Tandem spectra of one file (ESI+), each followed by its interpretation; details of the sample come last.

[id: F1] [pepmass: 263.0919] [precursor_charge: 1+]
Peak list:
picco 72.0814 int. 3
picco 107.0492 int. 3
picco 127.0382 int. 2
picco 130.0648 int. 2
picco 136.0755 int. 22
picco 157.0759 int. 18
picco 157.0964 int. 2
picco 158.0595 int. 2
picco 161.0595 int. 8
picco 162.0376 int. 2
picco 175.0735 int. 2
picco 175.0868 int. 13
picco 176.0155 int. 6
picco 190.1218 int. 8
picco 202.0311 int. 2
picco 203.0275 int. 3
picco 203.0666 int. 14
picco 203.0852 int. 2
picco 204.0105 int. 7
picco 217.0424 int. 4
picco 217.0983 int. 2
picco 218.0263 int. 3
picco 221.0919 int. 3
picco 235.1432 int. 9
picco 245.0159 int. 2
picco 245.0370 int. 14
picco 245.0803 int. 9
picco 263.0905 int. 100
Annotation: Best ion formula, uncertain: C14H15O5+. It comes off at 767 s.

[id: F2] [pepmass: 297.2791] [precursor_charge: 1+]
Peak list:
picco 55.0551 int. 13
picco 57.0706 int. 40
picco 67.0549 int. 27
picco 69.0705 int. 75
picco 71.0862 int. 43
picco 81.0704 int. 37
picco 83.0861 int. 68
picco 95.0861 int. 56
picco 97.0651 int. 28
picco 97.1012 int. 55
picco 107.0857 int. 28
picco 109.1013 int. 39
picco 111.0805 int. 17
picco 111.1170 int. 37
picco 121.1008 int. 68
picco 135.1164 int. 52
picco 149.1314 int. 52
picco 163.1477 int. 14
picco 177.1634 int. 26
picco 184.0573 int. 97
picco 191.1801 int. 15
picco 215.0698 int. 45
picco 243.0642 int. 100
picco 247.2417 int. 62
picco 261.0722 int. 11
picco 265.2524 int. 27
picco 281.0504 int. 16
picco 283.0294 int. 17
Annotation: Ion formula C19H37O2+; adduct and structure open. Class: Fatty Acyls. (p = 1.00). It comes off at 769 s.
Peak formulas, by exact mass: 55.0551 C4H7+; 57.0706 C4H9+; 67.0549 C5H7+; 69.0705 C5H9+; 71.0862 C5H11+; 81.0704 C6H9+; 83.0861 C6H11+; 95.0861 C7H11+; 97.0651 C6H9O+; 97.1012 C7H13+; 107.0857 C8H11+; 109.1013 C8H13+; 111.0805 C7H11O+; 111.1170 C8H15+; 121.1008 C9H13+; 135.1164 C10H15+; 149.1314 C11H17+; 163.1477 C12H19+; 247.2417 C18H31+ (loss of CH6O2); 265.2524 C18H33O+ (loss of CH4O)

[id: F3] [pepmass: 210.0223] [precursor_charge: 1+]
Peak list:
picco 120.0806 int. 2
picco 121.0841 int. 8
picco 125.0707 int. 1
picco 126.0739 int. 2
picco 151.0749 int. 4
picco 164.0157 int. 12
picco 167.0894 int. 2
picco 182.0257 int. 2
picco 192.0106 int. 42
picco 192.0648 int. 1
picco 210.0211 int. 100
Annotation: Ion C9H8NO3S+, likely [M+H]+ of C9H7NO3S; structure open. (p = 0.77). It comes off at 771 s.
Peak formulas, by exact mass: 164.0157 C8H6NOS+ (loss of CH2O2); 182.0257 C8H8NO2S+ (loss of CO); 192.0106 C9H6NO2S+ (loss of H2O); 210.0211 C9H8NO3S+ (precursor)

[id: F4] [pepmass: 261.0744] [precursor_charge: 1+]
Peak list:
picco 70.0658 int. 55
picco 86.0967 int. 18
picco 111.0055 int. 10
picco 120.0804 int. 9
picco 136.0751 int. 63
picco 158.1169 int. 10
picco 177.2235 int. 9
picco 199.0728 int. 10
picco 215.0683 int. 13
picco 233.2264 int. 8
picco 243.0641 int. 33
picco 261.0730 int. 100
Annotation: Precursor loses H2O to 243.0641, CH2O2 to 215.0683. Formula candidates: C8H14N4O4P+ (81% of fragment height). The first would be C8H13N4O4P as [M+H]+. Under C8H14N4O4P+: fragments: 243.0641 C8H12N4O3P+, 86.0967 C5H12N+, 70.0658 C4H8N+. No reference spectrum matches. It comes off at 779 s.

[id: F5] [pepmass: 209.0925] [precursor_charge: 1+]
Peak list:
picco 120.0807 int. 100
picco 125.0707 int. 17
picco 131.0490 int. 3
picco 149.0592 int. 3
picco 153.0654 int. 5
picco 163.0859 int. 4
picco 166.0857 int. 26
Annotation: [M+H]+ of C10H12N2O3; best candidate, uncertain: N-carbamoylphenylalanine, NC(=O)NC(Cc1ccccc1)C(=O)O. Class: Carboxylic acids and derivatives. (p = 0.69). It comes off at 780 s.
Chance of each structure for C10H12N2O3 [M+H]+: N-carbamoylphenylalanine, NC(=O)NC(Cc1ccccc1)C(=O)O 0.69; none of these 0.31
Peak formulas, by exact mass: 120.0807 C8H10N+ (loss of C2H3NO3); 125.0707 C6H9N2O+ (loss of C4H4O2); 153.0654 C7H9N2O2+ (loss of C3H4O); 163.0859 C9H11N2O+ (loss of CH2O2); 166.0857 C9H12NO2+ (loss of HNCO)

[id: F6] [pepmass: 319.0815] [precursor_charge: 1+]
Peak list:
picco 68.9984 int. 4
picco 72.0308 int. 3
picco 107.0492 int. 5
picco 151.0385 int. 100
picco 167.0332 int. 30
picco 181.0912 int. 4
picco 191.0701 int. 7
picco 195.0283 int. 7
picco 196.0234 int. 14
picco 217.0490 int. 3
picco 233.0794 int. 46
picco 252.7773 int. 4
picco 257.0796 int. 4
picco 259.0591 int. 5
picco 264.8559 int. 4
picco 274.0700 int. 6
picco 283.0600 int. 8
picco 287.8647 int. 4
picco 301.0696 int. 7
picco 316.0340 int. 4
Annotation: Likely Octoketide 4b, Cc1cc(O)cc2c1C(=O)CC(O)(Cc1cc(=O)cc(O)o1)O2 (C16H14O7, [M+H]+). (p = 0.78). It comes off at 792 s.
Chance of each structure for C16H14O7 [M+H]+: Octoketide 4b, Cc1cc(O)cc2c1C(=O)CC(O)(Cc1cc(=O)cc(O)o1)O2 0.78; Lecanoric Acid, Cc1cc(OC(=O)c2c(C)cc(O)cc2O)cc(O)c1C(=O)O 0.05; none of these 0.17
Peak formulas, by exact mass: 107.0492 C7H7O+; 151.0385 C8H7O3+; 167.0332 C8H7O4+; 191.0701 C11H11O3+; 195.0283 C9H7O5+; 233.0794 C13H13O4+ (loss of C3H2O3); 257.0796 C15H13O4+ (loss of CH2O3); 259.0591 C14H11O5+ (loss of C2H4O2); 283.0600 C16H11O5+ (loss of 2 H2O); 301.0696 C16H13O6+ (loss of H2O)

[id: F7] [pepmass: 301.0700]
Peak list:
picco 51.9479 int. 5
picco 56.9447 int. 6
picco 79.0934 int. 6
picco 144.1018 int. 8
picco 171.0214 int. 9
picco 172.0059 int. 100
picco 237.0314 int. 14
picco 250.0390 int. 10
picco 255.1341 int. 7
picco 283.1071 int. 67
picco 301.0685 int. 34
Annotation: Best ion formula, uncertain: C16H13O6+. A better scan would help confirm this. Some main peaks are unassigned, so the spectrum may be mixed. It comes off at 795 s.

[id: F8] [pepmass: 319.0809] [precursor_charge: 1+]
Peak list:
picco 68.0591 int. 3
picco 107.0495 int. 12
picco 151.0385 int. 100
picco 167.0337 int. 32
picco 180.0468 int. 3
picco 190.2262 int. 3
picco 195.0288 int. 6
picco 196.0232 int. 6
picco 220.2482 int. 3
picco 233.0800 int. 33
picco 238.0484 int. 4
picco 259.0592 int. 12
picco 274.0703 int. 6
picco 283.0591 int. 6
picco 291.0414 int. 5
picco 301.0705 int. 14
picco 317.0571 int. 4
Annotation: Likely Octoketide 4b, Cc1cc(O)cc2c1C(=O)CC(O)(Cc1cc(=O)cc(O)o1)O2 (C16H14O7, [M+H]+). (p = 0.79). It comes off at 815 s.
Chance of each structure for C16H14O7 [M+H]+: Octoketide 4b, Cc1cc(O)cc2c1C(=O)CC(O)(Cc1cc(=O)cc(O)o1)O2 0.79; Lecanoric Acid, Cc1cc(OC(=O)c2c(C)cc(O)cc2O)cc(O)c1C(=O)O 0.05; none of these 0.16
Peak formulas, by exact mass: 107.0495 C7H7O+; 151.0385 C8H7O3+; 167.0337 C8H7O4+; 195.0288 C9H7O5+; 233.0800 C13H13O4+ (loss of C3H2O3); 259.0592 C14H11O5+ (loss of C2H4O2); 283.0591 C16H11O5+ (loss of 2 H2O); 301.0705 C16H13O6+ (loss of H2O)

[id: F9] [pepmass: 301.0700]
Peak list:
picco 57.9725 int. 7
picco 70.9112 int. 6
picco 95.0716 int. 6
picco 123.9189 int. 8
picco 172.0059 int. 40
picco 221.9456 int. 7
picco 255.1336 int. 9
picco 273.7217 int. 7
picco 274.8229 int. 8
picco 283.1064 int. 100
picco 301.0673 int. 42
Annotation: Ion formula C16H13O6+; adduct and structure open. A better scan would help confirm this. Some main peaks are unassigned, so the spectrum may be mixed. It comes off at 815 s.

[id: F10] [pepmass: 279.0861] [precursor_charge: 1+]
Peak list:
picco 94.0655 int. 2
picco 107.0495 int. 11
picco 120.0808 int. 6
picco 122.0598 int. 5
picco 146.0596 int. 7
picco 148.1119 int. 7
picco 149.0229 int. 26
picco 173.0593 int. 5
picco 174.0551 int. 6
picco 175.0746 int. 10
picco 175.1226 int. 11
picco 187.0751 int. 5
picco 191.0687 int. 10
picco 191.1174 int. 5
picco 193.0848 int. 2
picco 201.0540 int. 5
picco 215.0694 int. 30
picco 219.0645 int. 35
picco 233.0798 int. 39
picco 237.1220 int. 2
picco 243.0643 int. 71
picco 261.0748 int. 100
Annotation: Ion C14H15O6+, likely [M+H]+ of C14H14O6; structure open. (p = 0.89). It comes off at 820 s.
Peak formulas, by exact mass: 107.0495 C7H7O+; 149.0229 C8H5O3+; 173.0593 C11H9O2+; 175.0746 C11H11O2+; 187.0751 C12H11O2+ (loss of C2H4O4); 201.0540 C12H9O3+ (loss of C2H6O3); 215.0694 C13H11O3+ (loss of CH2O2 + H2O); 219.0645 C12H11O4+ (loss of C2H4O2); 233.0798 C13H13O4+ (loss of CH2O2); 243.0643 C14H11O4+ (loss of 2 H2O); 261.0748 C14H13O5+ (loss of H2O)

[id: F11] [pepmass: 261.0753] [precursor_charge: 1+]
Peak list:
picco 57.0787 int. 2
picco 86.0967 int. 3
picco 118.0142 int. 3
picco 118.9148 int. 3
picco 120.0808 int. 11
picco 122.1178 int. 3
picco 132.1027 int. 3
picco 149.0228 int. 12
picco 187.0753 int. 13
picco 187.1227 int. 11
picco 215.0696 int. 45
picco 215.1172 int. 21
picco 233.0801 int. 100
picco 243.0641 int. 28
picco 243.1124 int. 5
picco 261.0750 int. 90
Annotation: Precursor loses H2O to 243.0641, CO to 233.0801, CH2O2 to 215.0696, C2H2O3 to 187.0753. Formula candidates: C14H13O5+ (55% of fragment height). The first would be C14H12O5 as [M+H]+. Under C14H13O5+: main product ions: 243.0641 C14H11O4+, 233.0801 C13H13O4+, 215.0696 C13H11O3+, 187.0753 C12H11O2+, 149.0228 C8H5O3+. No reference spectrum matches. It comes off at 824 s.

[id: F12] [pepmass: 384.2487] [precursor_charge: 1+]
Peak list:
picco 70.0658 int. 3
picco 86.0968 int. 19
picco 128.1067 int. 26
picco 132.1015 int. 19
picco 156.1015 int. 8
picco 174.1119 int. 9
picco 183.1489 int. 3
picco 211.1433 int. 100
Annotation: Formula candidates: C19H34N3O5+ (100% of fragment height). The first would be C19H33N3O5 as [M+H]+. Under C19H34N3O5+: fragment formulas: 211.1433 C11H19N2O2+, 174.1119 C8H16NO3+, 156.1015 C8H14NO2+, 132.1015 C6H14NO2+, 128.1067 C7H14NO+, 86.0968 C5H12N+. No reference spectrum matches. It comes off at 825 s.

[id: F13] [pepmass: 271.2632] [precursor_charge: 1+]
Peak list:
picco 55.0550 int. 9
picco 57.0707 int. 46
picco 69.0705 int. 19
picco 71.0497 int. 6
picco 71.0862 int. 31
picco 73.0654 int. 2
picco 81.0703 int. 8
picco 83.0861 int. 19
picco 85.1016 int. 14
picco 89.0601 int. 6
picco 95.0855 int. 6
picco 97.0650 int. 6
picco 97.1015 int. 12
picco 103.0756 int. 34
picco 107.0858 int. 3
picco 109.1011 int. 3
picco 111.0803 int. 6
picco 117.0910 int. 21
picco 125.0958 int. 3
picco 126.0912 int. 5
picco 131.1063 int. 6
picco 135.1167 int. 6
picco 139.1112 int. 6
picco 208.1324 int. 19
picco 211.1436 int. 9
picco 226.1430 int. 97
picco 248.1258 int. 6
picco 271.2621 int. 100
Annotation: Ion C17H35O2+, likely [M+H]+ of C17H34O2; structure open. (p = 0.99). It comes off at 843 s.
Chance of each structure for C17H34O2 [M+H]+: Methyl hexadecanoate, CCCCCCCCCCCCCCCC(=O)OC 0.10; none of these 0.90
Peak formulas, by exact mass: 55.0550 C4H7+; 57.0707 C4H9+; 69.0705 C5H9+; 71.0497 C4H7O+; 71.0862 C5H11+; 81.0703 C6H9+; 83.0861 C6H11+; 85.1016 C6H13+; 95.0855 C7H11+; 97.0650 C6H9O+; 97.1015 C7H13+; 103.0756 C5H11O2+; 111.0803 C7H11O+; 117.0910 C6H13O2+; 131.1063 C7H15O2+; 135.1167 C10H15+; 139.1112 C9H15O+; 271.2621 C17H35O2+ (precursor)

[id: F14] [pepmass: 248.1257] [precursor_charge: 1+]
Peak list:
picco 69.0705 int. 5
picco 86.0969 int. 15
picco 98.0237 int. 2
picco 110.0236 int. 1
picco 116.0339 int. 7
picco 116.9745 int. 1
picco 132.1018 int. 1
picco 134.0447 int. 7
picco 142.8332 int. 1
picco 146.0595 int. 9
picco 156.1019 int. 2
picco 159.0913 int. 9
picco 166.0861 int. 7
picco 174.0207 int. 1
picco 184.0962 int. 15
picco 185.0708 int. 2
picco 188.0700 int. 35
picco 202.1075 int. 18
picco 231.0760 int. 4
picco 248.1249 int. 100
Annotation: Ion formula C12H19NNaO3+; adduct and structure open. This ion alone may not settle the call. It comes off at 853 s.

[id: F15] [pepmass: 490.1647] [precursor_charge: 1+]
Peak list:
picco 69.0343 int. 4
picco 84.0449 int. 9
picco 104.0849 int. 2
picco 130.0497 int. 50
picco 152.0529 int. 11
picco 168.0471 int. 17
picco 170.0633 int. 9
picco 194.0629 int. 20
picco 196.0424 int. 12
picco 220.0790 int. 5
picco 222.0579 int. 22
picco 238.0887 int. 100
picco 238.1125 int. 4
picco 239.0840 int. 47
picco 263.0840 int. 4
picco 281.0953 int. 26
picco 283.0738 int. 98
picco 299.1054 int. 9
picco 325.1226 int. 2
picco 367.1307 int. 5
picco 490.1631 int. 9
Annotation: Low-mass fragments fit 130.0497 C5H8NO3+, 84.0449 C4H6NO+. Formula candidates: C23H28N3O7S+ (98% of fragment height). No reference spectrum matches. It comes off at 859 s.

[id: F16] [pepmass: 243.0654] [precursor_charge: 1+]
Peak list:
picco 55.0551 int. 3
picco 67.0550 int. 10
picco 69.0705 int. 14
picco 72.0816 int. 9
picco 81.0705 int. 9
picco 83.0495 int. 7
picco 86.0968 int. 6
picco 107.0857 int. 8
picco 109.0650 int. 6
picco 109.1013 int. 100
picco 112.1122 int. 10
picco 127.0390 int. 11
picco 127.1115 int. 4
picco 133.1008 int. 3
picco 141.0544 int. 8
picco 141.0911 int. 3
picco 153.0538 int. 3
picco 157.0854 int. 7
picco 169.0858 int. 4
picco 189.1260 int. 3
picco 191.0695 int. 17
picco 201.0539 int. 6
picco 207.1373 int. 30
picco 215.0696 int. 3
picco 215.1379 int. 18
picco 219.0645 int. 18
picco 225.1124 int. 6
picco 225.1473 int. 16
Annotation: Ion formula C14H11O4+; adduct and structure open. This ion alone may not settle the call. Some main peaks are unassigned, so the spectrum may be mixed. It comes off at 870 s.

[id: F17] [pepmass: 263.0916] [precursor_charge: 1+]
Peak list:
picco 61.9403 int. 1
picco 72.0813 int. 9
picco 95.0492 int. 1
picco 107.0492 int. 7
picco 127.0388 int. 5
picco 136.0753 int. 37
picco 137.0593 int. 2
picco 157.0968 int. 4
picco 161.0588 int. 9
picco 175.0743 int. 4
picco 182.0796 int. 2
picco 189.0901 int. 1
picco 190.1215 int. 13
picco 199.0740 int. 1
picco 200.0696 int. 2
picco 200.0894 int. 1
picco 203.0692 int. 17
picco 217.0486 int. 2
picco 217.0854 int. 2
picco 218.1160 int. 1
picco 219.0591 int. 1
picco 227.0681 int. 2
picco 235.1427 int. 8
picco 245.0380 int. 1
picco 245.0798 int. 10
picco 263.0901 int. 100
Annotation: Best ion formula, uncertain: C14H15O5+. It comes off at 880 s.

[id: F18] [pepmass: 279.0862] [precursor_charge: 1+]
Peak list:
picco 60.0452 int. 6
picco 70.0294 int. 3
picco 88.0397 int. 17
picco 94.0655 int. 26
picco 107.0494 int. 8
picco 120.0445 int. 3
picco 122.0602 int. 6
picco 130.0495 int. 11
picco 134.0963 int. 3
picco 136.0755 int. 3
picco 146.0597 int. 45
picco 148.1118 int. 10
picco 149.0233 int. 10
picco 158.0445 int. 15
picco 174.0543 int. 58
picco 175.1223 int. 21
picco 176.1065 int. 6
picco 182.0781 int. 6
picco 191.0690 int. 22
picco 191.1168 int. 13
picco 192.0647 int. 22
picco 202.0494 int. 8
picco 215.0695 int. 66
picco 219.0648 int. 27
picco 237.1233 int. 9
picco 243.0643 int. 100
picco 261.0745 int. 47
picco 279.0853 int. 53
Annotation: Best ion formula, uncertain: C14H15O6+. (p = 0.76). It comes off at 904 s.
Peak formulas, by exact mass: 107.0494 C7H7O+; 149.0233 C8H5O3+; 191.0690 C11H11O3+ (loss of C3H4O3); 215.0695 C13H11O3+ (loss of CH2O2 + H2O); 219.0648 C12H11O4+ (loss of C2H4O2); 243.0643 C14H11O4+ (loss of 2 H2O); 261.0745 C14H13O5+ (loss of H2O); 279.0853 C14H15O6+ (precursor)

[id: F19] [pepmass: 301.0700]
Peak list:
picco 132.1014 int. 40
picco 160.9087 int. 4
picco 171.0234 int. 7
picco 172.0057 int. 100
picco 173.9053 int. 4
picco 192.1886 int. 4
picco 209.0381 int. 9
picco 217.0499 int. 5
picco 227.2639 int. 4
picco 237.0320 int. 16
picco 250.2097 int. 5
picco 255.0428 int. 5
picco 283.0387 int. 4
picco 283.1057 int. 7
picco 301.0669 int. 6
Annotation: Best ion formula, uncertain: C16H13O6+. A better scan would help confirm this. Some main peaks are unassigned, so the spectrum may be mixed. It comes off at 907 s.

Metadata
Species: Streptomyces coelicolor
Instrument: Diones UltiMate 3000
Preparation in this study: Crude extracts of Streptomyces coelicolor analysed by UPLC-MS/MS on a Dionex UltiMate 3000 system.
Title: Streptomyces data August 2019
Accession: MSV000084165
